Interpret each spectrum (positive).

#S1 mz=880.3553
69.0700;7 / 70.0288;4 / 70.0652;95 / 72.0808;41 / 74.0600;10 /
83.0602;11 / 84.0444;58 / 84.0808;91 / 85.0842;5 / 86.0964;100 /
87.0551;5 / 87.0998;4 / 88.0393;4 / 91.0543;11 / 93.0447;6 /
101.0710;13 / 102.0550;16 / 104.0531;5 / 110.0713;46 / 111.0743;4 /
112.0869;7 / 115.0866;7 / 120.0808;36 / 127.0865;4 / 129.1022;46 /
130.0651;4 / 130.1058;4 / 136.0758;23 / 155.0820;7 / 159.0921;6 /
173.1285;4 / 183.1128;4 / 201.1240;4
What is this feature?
Fragments with one fitting formula: 159.0921 C10H11N2+, 155.0820 C7H11N2O2+, 136.0758 C8H10NO+, 129.1022 C6H13N2O+, 120.0808 C8H10N+, 115.0866 C5H11N2O+, 112.0869 C5H10N3+, 110.0713 C5H8N3+, 102.0550 C4H8NO2+, 101.0710 C4H9N2O+, 93.0447 C5H5N2+, 91.0543 C7H7+, 86.0964 C5H12N+, 84.0808 C5H10N+, 84.0444 C4H6NO+, 83.0602 C4H7N2+, 74.0600 C3H8NO+, 72.0808 C4H10N+, 70.0652 C4H8N+, 69.0700 C5H9+. Possible markers: 136.0758 (tyrosine immonium), 120.0808 (phenylalanine immonium), 110.0713 (histidine immonium). It comes off at 359 s.

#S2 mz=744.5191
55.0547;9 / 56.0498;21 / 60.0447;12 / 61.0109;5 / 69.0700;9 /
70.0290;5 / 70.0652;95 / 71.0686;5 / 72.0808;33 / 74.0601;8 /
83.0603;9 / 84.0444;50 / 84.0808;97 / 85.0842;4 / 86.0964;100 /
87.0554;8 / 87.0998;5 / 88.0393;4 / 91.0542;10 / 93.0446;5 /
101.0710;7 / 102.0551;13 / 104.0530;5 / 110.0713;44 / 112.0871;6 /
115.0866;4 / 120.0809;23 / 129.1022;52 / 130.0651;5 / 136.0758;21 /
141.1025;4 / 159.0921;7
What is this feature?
Fragments with one fitting formula: 159.0921 C10H11N2+, 136.0758 C8H10NO+, 129.1022 C6H13N2O+, 120.0809 C8H10N+, 112.0871 C5H10N3+, 110.0713 C5H8N3+, 102.0551 C4H8NO2+, 101.0710 C4H9N2O+, 91.0542 C7H7+, 87.0554 C3H7N2O+, 86.0964 C5H12N+, 84.0808 C5H10N+, 84.0444 C4H6NO+, 83.0603 C4H7N2+, 74.0601 C3H8NO+, 72.0808 C4H10N+, 70.0652 C4H8N+, 69.0700 C5H9+, 60.0447 C2H6NO+, 56.0498 C3H6N+, 55.0547 C4H7+. Possible markers: 136.0758 (tyrosine immonium), 120.0809 (phenylalanine immonium), 110.0713 (histidine immonium). It comes off at 362 s.

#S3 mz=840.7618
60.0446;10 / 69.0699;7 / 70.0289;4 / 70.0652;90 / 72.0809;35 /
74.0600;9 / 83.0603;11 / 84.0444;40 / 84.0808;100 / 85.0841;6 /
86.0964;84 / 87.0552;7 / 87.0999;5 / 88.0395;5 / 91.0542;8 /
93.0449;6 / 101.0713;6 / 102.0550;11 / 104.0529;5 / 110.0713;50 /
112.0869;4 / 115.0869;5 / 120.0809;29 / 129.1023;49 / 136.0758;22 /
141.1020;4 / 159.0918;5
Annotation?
Fragments with one fitting formula: 159.0918 C10H11N2+, 136.0758 C8H10NO+, 129.1023 C6H13N2O+, 120.0809 C8H10N+, 110.0713 C5H8N3+, 102.0550 C4H8NO2+, 101.0713 C4H9N2O+, 93.0449 C5H5N2+, 91.0542 C7H7+, 88.0395 C3H6NO2+, 87.0552 C3H7N2O+, 86.0964 C5H12N+, 84.0808 C5H10N+, 84.0444 C4H6NO+, 83.0603 C4H7N2+, 74.0600 C3H8NO+, 72.0809 C4H10N+, 70.0652 C4H8N+, 69.0699 C5H9+, 60.0446 C2H6NO+. Possible markers: 136.0758 (tyrosine immonium), 120.0809 (phenylalanine immonium), 110.0713 (histidine immonium). It comes off at 366 s.

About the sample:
Species: Mus musculus
MS platform: Q Exactive
Run details: distance from anus: 15 cm; material: small intestine tissue; treatment: uninfected control; setting: ileum; health: healthy; method: C8 reverse phase, positive mode, Q Exactive ddMS2; time: 12 days post infection
Title: Mice GIMap Small-Intestine Positive
Repository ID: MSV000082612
